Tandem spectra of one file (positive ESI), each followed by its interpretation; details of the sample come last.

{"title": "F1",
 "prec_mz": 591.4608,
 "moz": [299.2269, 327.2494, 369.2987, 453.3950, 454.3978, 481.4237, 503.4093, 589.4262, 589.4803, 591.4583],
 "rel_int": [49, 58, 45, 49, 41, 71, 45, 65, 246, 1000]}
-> Best ion formula, uncertain: C34H64NaO6+. Retention time: 12.0 min.

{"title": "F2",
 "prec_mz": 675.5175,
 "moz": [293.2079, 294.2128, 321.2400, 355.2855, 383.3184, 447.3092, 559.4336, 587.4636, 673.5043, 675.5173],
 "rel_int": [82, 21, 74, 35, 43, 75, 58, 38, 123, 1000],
 "ion": ["C16H30NaO3+", "", "C18H34NaO3+", "C21H39O4+", "", "C25H44NaO5+", "C33H60NaO5+ loss of C6H12O2", "C35H64NaO5+ loss of C4H8O2", "", "precursor"]}
-> The ion is C39H72NaO7+. Likely class: Glycerolipids. Confidence 0.91. Retention time: 11.6 min.

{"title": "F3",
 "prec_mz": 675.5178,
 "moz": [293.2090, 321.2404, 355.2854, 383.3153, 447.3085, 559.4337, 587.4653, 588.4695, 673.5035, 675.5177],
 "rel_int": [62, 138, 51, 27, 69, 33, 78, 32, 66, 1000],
 "ion": ["C16H30NaO3+", "C18H34NaO3+", "C21H39O4+", "C23H43O4+", "C25H44NaO5+", "C33H60NaO5+ loss of C6H12O2", "", "", "", "precursor"]}
-> Best ion formula, uncertain: C39H72NaO7+. Retention time: 11.6 min.

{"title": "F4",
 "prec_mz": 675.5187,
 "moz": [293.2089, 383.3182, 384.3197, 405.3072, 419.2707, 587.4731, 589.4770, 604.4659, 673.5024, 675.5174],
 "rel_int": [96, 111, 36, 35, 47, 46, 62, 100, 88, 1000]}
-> Best ion formula, uncertain: C39H72NaO7+. A better scan would help confirm this. Retention time: 11.9 min.

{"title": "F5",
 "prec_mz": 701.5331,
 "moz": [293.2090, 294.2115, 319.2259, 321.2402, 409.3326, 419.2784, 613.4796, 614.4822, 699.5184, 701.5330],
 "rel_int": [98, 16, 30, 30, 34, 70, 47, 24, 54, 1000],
 "ion": ["C16H30NaO3+", "", "C20H31O3+", "C18H34NaO3+", "C25H45O4+", "C25H39O5+", "", "", "", "precursor"]}
-> Best ion formula, uncertain: C41H74NaO7+. Retention time: 11.7 min.

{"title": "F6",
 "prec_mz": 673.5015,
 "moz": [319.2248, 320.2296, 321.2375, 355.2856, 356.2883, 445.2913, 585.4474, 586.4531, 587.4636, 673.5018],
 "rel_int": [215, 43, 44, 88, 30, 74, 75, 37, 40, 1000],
 "ion": ["C18H32NaO3+", "", "", "C21H39O4+", "", "C25H42NaO5+", "C35H62NaO5+ loss of C4H8O2", "", "C35H64NaO5+ loss of C4H6O2", "precursor"]}
-> Best ion formula, uncertain: C39H70NaO7+. Retention time: 11.3 min.

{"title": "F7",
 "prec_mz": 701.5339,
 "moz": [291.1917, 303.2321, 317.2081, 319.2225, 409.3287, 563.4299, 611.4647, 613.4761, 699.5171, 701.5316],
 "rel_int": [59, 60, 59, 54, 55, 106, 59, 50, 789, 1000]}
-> Best ion formula, uncertain: C41H74NaO7+. A better scan would help confirm this. Retention time: 11.5 min.

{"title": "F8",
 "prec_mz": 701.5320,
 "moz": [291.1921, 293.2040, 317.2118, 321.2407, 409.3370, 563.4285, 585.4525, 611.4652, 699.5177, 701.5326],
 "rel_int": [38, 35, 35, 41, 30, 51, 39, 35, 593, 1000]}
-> Best ion formula, uncertain: C41H74NaO7+. A better scan would help confirm this. Retention time: 11.6 min.

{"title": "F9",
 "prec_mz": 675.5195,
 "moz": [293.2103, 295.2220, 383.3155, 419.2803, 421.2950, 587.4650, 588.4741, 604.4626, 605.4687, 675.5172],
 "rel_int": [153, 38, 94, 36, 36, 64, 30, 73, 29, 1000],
 "ion": ["C18H29O3+", "", "C23H43O4+", "", "C25H41O5+", "", "", "", "", "precursor"]}
-> Best ion formula, uncertain: C39H72NaO7+. Retention time: 11.9 min.

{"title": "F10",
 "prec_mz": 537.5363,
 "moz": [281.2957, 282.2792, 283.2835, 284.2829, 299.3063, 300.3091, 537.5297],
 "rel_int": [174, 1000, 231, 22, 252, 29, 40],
 "ion": ["C18H37N2+", "C18H36NO+", "", "", "C18H39N2O+", "", "precursor"]}
-> [M+H]+ of C34H68N2O2; a weak lead is N-[2-(hexadecanoylamino)ethyl]hexadecanamide, CCCCCCCCCCCCCCCC(=O)NCCNC(=O)CCCCCCCCCCCCCCC or something close to it. Likely class: Fatty Acyls. Confidence 0.68. Retention time: 12.0 min.
Chance of each structure for C34H68N2O2 [M+H]+: N-[2-(hexadecanoylamino)ethyl]hexadecanamide, CCCCCCCCCCCCCCCC(=O)NCCNC(=O)CCCCCCCCCCCCCCC: 68%; other: 32%

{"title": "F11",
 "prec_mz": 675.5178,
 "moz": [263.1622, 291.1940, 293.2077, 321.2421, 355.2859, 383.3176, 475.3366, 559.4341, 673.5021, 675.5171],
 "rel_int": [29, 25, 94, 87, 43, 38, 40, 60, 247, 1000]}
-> Best ion formula, uncertain: C39H72NaO7+. A better scan would help confirm this. Retention time: 11.5 min.

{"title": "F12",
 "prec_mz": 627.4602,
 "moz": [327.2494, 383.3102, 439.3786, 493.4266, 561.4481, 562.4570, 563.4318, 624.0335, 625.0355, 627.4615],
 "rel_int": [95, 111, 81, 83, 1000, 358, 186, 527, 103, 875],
 "ion": ["C17H36NaO4+", "", "C27H51O4+ loss of C10H13NaO2", "C31H57O4+ loss of C6H7NaO2", "C33H62NaO5+ loss of C4H2O", "", "C34H59O6+ loss of C3H5Na", "", "", "precursor"]}
-> C37H64NaO6+; most likely C37H64O6 as [M+Na]+. No structure assigned. Likely class: Glycerolipids. A better scan would help confirm this. Confidence 0.89. Retention time: 11.4 min.

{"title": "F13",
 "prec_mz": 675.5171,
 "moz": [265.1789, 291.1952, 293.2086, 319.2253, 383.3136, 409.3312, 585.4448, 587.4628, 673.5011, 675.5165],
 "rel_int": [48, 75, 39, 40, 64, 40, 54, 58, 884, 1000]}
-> Best ion formula, uncertain: C39H72NaO7+. A better scan would help confirm this. Retention time: 11.5 min.

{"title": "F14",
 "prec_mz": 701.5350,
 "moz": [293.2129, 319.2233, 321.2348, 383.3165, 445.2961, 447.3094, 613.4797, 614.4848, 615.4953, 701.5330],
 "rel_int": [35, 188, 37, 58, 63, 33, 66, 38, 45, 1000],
 "ion": ["", "C18H32NaO3+", "", "C23H43O4+", "", "", "", "", "", "precursor"]}
-> Best ion formula, uncertain: C41H74NaO7+. Retention time: 11.8 min.

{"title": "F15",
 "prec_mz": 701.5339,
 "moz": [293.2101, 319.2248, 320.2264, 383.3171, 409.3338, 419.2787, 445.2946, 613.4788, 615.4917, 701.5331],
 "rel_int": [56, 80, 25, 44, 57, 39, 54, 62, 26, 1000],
 "ion": ["C18H29O3+", "C18H32NaO3+", "", "", "", "C25H39O5+", "", "C37H66NaO5+ loss of C4H8O2", "", "precursor"]}
-> Best ion formula, uncertain: C41H74NaO7+. Retention time: 11.7 min.

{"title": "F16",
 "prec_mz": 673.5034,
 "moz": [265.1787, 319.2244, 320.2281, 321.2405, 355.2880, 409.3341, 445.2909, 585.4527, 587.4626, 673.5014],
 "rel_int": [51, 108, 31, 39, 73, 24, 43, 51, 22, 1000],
 "ion": ["C16H25O3+", "C18H32NaO3+", "", "C18H34NaO3+", "", "", "C25H42NaO5+", "C37H61O5+ loss of C2H9NaO2", "C35H64NaO5+ loss of C4H6O2", "precursor"]}
-> Best ion formula, uncertain: C39H70NaO7+. Retention time: 11.3 min.

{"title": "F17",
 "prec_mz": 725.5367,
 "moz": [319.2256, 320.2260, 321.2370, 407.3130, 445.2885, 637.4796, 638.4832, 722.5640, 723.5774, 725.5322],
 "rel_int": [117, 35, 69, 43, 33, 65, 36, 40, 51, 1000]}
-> Best ion formula, uncertain: C43H74NaO7+. A better scan would help confirm this. Retention time: 11.4 min.

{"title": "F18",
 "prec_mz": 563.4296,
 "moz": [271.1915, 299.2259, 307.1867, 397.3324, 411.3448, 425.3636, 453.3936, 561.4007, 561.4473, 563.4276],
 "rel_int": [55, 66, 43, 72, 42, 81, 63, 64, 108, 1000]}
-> The ion is C32H60NaO6+. A better scan would help confirm this. Retention time: 11.5 min.

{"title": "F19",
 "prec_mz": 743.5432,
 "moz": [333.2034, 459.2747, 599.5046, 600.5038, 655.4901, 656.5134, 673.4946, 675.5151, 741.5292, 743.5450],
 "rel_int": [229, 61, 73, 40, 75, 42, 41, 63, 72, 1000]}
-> Best ion formula, uncertain: C41H77NO8P+. The selected precursor is its M+1 isotope peak. Retention time: 11.5 min.

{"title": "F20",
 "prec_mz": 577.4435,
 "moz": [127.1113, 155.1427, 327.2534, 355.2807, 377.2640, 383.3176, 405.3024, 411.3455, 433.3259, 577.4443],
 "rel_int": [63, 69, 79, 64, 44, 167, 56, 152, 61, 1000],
 "ion": ["C8H15O+", "C10H19O+", "C19H35O4+", "C19H40NaO4+", "", "", "", "", "", "precursor"]}
-> The ion is C33H62NaO6+. Likely class: Glycerolipids. A better scan would help confirm this. Confidence 0.95. Retention time: 11.7 min.

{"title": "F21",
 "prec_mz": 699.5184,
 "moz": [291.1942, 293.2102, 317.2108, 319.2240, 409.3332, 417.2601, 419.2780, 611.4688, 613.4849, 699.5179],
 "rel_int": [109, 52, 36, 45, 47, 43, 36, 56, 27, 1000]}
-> Unassigned. Retention time: 11.4 min.

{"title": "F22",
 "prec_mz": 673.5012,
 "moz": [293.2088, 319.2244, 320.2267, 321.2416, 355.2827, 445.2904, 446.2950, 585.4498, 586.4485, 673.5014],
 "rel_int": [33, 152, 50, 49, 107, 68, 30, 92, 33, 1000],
 "ion": ["C16H30NaO3+", "C18H32NaO3+", "", "C20H33O3+", "", "C25H42NaO5+", "", "", "", "precursor"]}
-> Best ion formula, uncertain: C39H70NaO7+. Retention time: 11.3 min.

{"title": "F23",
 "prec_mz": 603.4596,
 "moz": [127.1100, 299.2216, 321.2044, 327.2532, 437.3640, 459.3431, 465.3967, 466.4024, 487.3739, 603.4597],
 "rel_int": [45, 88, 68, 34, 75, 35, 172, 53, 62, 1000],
 "ion": ["", "C17H31O4+", "", "C19H35O4+", "C27H49O4+ loss of C8H15NaO2", "C27H48NaO4+ loss of C8H16O2", "", "", "C29H52NaO4+ loss of C6H12O2", "precursor"]}
-> The ion is C35H64NaO6+. Likely class: Glycerolipids. Confidence 0.99. Retention time: 11.8 min.

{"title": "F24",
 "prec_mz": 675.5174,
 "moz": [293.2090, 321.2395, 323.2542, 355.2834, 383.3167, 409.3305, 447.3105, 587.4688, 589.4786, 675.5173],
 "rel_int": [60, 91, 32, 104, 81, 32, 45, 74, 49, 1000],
 "ion": ["C16H30NaO3+", "C18H34NaO3+", "C18H36NaO3+", "C21H39O4+", "C23H43O4+", "C25H45O4+", "", "C37H63O5+ loss of C2H9NaO2", "C35H66NaO5+ loss of C4H6O2", "precursor"]}
-> Best ion formula, uncertain: C39H72NaO7+. Retention time: 11.7 min.

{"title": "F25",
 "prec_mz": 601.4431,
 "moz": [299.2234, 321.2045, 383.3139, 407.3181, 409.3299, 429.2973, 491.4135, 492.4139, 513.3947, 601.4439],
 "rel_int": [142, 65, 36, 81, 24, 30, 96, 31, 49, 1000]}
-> The ion is C35H62NaO6+. A better scan would help confirm this. Retention time: 11.4 min.

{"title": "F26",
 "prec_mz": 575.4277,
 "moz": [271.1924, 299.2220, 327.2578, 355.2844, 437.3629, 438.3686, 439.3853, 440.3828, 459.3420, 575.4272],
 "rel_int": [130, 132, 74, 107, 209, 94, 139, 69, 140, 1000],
 "ion": ["", "C17H31O4+", "", "C21H39O4+", "C27H49O4+ loss of C6H11NaO2", "", "", "", "", "precursor"]}
-> Best ion formula, uncertain: C33H60NaO6+. Retention time: 11.3 min.

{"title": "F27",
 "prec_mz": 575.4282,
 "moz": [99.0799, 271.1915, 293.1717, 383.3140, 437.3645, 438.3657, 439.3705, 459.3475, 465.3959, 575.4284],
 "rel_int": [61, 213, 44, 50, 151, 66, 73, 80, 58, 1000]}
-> The ion is C33H60NaO6+. Retention time: 11.3 min.

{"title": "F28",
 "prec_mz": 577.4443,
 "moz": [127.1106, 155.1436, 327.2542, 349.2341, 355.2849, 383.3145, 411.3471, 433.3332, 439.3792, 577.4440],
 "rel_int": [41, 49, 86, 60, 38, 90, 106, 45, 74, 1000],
 "ion": ["", "C10H19O+", "", "C19H34NaO4+", "C21H39O4+", "", "C25H47O4+ loss of C8H15NaO2", "", "C27H51O4+ loss of C6H11NaO2", "precursor"]}
-> Best ion formula, uncertain: C33H62NaO6+. Retention time: 11.7 min.

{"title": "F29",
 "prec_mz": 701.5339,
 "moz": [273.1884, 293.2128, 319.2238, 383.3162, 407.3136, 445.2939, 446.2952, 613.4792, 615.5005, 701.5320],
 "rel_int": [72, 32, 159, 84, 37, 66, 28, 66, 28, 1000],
 "ion": ["", "", "C18H32NaO3+", "C23H43O4+", "", "C25H42NaO5+", "", "C37H66NaO5+ loss of C4H8O2", "C39H67O5+ loss of C2H7NaO2", "precursor"]}
-> Best ion formula, uncertain: C41H74NaO7+. Retention time: 11.8 min.

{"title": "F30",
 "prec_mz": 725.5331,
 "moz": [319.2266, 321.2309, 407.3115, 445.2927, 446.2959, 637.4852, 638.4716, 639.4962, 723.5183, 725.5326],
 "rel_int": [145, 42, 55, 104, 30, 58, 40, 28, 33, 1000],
 "ion": ["C20H31O3+", "", "C23H44NaO4+", "", "", "", "", "", "", "precursor"]}
-> Best ion formula, uncertain: C43H74NaO7+. A better scan would help confirm this. Confidence 0.72. Retention time: 11.4 min.

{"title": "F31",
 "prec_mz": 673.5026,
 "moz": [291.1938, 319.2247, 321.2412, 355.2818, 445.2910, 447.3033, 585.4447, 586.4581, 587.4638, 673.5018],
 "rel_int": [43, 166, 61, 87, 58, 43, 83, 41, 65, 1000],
 "ion": ["C16H28NaO3+", "C18H32NaO3+", "", "C19H40NaO4+", "C25H42NaO5+", "", "", "", "C35H64NaO5+ loss of C4H6O2", "precursor"]}
-> Best ion formula, uncertain: C39H70NaO7+. Retention time: 11.4 min.

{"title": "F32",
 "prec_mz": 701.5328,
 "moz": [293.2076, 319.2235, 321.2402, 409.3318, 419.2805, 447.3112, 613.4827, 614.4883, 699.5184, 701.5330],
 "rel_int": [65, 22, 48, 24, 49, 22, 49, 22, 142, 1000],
 "ion": ["C16H30NaO3+", "C18H32NaO3+", "C18H34NaO3+", "C25H45O4+", "C25H39O5+", "C27H43O5+", "C39H65O5+ loss of C2H9NaO2", "", "", "precursor"]}
-> Best ion formula, uncertain: C41H74NaO7+. Likely class: Glycerolipids. Confidence 0.82. Retention time: 11.6 min.

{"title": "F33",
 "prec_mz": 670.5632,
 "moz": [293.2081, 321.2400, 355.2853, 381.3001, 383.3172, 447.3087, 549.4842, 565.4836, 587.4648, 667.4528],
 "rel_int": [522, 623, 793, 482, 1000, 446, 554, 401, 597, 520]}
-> Best ion formula, uncertain: C39H76NO7+. Another ion of the same compound would help confirm this. Retention time: 11.7 min.

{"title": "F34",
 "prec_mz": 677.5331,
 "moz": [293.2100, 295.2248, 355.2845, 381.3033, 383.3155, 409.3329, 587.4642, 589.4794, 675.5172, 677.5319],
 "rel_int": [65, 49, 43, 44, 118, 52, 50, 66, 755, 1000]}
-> Best ion formula, uncertain: C39H74NaO7+. Retention time: 11.8 min.

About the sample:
Source given for the study: food metagenome
Instrument: maXis
Study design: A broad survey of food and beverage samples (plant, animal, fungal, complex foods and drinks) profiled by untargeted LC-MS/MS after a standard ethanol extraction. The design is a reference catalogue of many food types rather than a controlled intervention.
Setting: solid material, frozen
Material: Ice_cream_NFS
Extract: ethanol-water (19:1)
Method: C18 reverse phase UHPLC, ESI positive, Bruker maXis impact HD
Data set: GFOP - Food - Beverage - Data set 1
Tags: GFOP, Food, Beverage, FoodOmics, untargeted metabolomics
